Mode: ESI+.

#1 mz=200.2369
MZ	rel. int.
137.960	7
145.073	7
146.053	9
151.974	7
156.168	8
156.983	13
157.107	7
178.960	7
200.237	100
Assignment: Ion formula probably C13H30N+. Retention 12.0 min.

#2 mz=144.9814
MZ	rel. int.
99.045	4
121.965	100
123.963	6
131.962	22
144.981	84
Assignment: Likely inorganic or metal-containing ion. Retention 12.3 min.

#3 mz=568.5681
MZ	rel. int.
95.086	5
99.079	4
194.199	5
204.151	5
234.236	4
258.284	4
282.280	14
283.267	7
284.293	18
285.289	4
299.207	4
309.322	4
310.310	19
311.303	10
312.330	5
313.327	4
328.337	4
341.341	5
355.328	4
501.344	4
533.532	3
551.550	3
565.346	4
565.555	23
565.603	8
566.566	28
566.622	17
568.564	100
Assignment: Neutral losses: H2O + NH3 to 533.532. Fragments with one fitting formula: 95.086 C7H11+. Retention 12.1 min.

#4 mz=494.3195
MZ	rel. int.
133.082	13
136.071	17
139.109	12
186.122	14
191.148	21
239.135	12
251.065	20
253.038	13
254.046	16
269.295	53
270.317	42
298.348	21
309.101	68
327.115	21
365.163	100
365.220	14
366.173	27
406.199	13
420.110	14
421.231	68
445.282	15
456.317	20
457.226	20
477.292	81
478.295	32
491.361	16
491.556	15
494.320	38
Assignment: Neutral losses: NH3 to 477.292. Retention 12.4 min.

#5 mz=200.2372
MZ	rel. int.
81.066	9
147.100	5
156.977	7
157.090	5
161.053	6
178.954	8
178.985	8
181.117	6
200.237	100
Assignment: Ion formula probably C13H30N+. Retention 12.3 min.

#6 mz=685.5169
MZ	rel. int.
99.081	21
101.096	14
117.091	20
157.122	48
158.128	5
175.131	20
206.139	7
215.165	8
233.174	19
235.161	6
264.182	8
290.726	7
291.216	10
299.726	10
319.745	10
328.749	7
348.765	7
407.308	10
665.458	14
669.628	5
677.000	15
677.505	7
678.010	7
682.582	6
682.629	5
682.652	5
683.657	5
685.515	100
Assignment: Ion formula probably C39H74O7P+. Another ion of the same compound would help confirm this. Retention 12.2 min.
Peak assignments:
685.515: C39H74O7P+ precursor
233.174: C12H25O4+
215.165: C12H23O3+
175.131: C9H19O3+
157.122: C9H17O2+
117.091: C6H13O2+
101.096: C6H13O+
99.081: C6H11O+

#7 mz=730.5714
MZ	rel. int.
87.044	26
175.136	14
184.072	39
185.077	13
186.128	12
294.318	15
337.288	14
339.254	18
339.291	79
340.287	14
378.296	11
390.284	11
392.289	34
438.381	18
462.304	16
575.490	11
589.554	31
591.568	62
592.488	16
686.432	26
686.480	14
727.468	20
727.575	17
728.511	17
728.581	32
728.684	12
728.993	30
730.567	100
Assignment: Ion formula probably C41H81NO7P+. Class: Glycerophospholipids. Retention 12.2 min.
Peak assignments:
730.567: C41H81NO7P+ precursor
591.568: C39H75O3+ (loss of C2H6NO4P)
589.554: C39H73O3+ (loss of C2H8NO4P)
392.289: C20H43NO4P+
339.254: C20H35O4+
186.128: C13H16N+
184.072: C5H15NO4P+
87.044: C4H7O2+

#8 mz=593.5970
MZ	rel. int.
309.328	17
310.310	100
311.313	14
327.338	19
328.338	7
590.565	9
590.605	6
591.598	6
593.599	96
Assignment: [M+H]+ of C38H76N2O2; a weak lead is CCCCCCCCCCCCCCCCCC(=O)NCCNC(=O)CCCCCCCCCCCCCCCCC or something close to it. Class: Fatty Acyls. Retention 12.3 min.
Peak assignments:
593.599: C38H77N2O2+ precursor
327.338: C20H43N2O+
310.310: C20H40NO+
309.328: C20H41N2+
Structure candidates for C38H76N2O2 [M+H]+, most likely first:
CCCCCCCCCCCCCCCCCC(=O)NCCNC(=O)CCCCCCCCCCCCCCCCC, p=0.49
something else, p=0.51

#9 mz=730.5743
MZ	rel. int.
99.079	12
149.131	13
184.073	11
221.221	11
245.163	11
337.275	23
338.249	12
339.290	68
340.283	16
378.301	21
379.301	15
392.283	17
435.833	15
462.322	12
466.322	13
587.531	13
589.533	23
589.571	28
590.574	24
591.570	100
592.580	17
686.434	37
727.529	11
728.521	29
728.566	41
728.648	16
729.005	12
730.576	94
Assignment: Ion formula probably C41H81NO7P+. Class: Glycerophospholipids. Retention 12.0 min.
Peak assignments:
730.576: C41H81NO7P+ precursor
591.570: C39H75O3+ (loss of C2H6NO4P)
589.571: C36H78O3P+ (loss of C5H3NO4)
379.301: C27H39O+
378.301: C23H40NO3+
340.283: C20H38NO3+
339.290: C21H39O3+
338.249: C23H32NO+
184.073: C5H15NO4P+
149.131: C11H17+
99.079: C6H11O+

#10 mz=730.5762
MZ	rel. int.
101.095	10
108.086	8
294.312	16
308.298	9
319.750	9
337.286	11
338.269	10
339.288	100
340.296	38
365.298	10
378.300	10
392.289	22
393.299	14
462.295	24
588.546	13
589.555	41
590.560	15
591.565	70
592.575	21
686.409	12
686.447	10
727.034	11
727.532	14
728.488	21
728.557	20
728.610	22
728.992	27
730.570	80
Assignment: Ion formula probably C41H81NO7P+. Class: Glycerophospholipids. Retention 12.3 min.
Peak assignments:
730.570: C41H81NO7P+ precursor
589.555: C39H73O3+ (loss of C2H8NO4P)
588.546: C35H75NO3P+ (loss of C6H6O4)
462.295: C23H45NO6P+
393.299: C24H41O4+
392.289: C20H43NO4P+
378.300: C23H40NO3+
339.288: C21H39O3+
338.269: C20H36NO3+
101.095: C6H13O+

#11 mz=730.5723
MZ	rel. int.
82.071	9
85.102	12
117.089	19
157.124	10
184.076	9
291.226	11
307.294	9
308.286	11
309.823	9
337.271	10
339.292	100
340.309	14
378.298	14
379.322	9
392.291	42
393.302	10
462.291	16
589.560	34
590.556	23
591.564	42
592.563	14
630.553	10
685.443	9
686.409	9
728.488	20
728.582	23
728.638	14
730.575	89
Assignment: Ion formula probably C41H81NO7P+. Class: Glycerophospholipids. Retention 12.3 min.
Peak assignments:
730.575: C41H81NO7P+ precursor
630.553: C37H77NO4P+ (loss of C4H4O3)
592.563: C38H74NO3+ (loss of C3H7O4P)
379.322: C24H43O3+
378.298: C23H40NO3+
337.271: C21H37O3+
184.076: C12H10NO+
85.102: C6H13+

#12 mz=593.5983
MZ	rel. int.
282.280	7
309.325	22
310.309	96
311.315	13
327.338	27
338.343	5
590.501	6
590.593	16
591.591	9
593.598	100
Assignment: [M+H]+ of C38H76N2O2; a weak lead is CCCCCCCCCCCCCCCCCC(=O)NCCNC(=O)CCCCCCCCCCCCCCCCC or something close to it. Class: Fatty Acyls. Retention 12.3 min.
Peak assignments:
593.598: C38H77N2O2+ precursor
338.343: C22H44NO+
327.338: C20H43N2O+
310.309: C20H40NO+
309.325: C20H41N2+
282.280: C18H36NO+
Structure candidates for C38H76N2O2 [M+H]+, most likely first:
CCCCCCCCCCCCCCCCCC(=O)NCCNC(=O)CCCCCCCCCCCCCCCCC, p=0.48
something else, p=0.52

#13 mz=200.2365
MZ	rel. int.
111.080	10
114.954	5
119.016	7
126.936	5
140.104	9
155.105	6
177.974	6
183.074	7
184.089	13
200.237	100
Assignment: Ion formula probably C13H30N+. Retention 12.3 min.

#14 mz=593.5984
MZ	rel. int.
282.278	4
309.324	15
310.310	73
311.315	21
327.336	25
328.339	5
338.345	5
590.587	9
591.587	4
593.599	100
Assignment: [M+H]+ of C38H76N2O2; a weak lead is CCCCCCCCCCCCCCCCCC(=O)NCCNC(=O)CCCCCCCCCCCCCCCCC or something close to it. Class: Fatty Acyls. Retention 12.3 min.
Peak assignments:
593.599: C38H77N2O2+ precursor
327.336: C20H43N2O+
310.310: C20H40NO+
309.324: C20H41N2+
282.278: C18H36NO+
Structure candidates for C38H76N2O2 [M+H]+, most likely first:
CCCCCCCCCCCCCCCCCC(=O)NCCNC(=O)CCCCCCCCCCCCCCCCC, p=0.49
something else, p=0.51

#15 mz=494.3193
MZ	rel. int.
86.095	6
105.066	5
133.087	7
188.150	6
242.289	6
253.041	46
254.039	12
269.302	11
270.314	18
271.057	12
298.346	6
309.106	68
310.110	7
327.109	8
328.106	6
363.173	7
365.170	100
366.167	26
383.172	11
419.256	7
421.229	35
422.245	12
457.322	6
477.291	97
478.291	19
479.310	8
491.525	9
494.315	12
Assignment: Tentative formulas, best first: C26H44N3O6+, score 0.42. Neutral losses: NH3 to 477.291. Fragments with one fitting formula: 86.095 C5H12N+. Retention 12.4 min.

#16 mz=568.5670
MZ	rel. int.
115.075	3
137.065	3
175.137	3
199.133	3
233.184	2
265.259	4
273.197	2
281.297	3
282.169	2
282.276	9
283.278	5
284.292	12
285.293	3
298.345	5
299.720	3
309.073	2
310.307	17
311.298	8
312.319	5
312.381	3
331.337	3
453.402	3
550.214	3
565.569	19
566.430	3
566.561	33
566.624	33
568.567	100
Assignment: Ion formula probably C36H74NO3+. Retention 12.3 min.

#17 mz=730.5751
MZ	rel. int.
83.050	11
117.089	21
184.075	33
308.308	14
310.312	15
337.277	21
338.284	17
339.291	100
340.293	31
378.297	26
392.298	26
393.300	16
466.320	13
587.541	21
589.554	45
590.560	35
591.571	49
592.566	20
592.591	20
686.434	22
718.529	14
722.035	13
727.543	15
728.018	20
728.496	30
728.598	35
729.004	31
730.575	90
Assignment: Ion formula probably C41H81NO7P+. Class: Glycerophospholipids. Retention 12.3 min.
Peak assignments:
730.575: C41H81NO7P+ precursor
592.566: C38H74NO3+ (loss of C3H7O4P)
591.571: C39H75O3+ (loss of C2H6NO4P)
590.560: C35H77NO3P+ (loss of C6H4O4)
589.554: C39H73O3+ (loss of C2H8NO4P)
587.541: C39H71O3+ (loss of C2H10NO4P)
393.300: C24H41O4+
310.312: C20H40NO+
184.075: C12H10NO+
117.089: C6H13O2+
83.050: C5H7O+

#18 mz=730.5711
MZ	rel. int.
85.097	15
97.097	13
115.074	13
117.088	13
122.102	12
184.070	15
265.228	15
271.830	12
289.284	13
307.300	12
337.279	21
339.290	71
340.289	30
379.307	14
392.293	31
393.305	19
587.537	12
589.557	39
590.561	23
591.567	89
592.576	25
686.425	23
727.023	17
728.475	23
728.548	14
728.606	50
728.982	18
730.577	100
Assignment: Ion formula probably C41H81NO7P+. Class: Glycerophospholipids. Retention 12.1 min.
Peak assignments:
730.577: C41H81NO7P+ precursor
590.561: C35H77NO3P+ (loss of C6H4O4)
589.557: C39H73O3+ (loss of C2H8NO4P)
587.537: C39H71O3+ (loss of C2H10NO4P)
339.290: C21H39O3+
307.300: C21H39O+
115.074: C6H11O2+

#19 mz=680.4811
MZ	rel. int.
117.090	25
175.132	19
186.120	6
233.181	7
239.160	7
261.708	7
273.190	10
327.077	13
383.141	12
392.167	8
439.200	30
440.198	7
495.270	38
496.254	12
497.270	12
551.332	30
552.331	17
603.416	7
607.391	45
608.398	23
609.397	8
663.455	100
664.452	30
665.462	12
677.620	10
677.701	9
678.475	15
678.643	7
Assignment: Ion formula probably C42H67NO4P+. Class: Organic phosphoric acids and derivatives. A better scan would help confirm this. Retention 12.4 min.
Peak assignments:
664.452: C41H63NO4P+ (loss of CH4)
663.455: C42H64O4P+ (loss of NH3)
607.391: C38H56O4P+ (loss of C4H11N)
551.332: C34H48O4P+ (loss of C8H19N)
440.198: C25H31NO4P+
439.200: C26H32O4P+
383.141: C22H24O4P+

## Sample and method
Organism: Homo sapiens
Mass spectrometer: maXis
Extract: ethyl acetate and methanol
Material: sputum
Method: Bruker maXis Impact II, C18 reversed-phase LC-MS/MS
Clinical group: cystic fibrosis
Title: Longitudinal CF Sputum Samples
Keywords: Cystic Fibrosis
Accession: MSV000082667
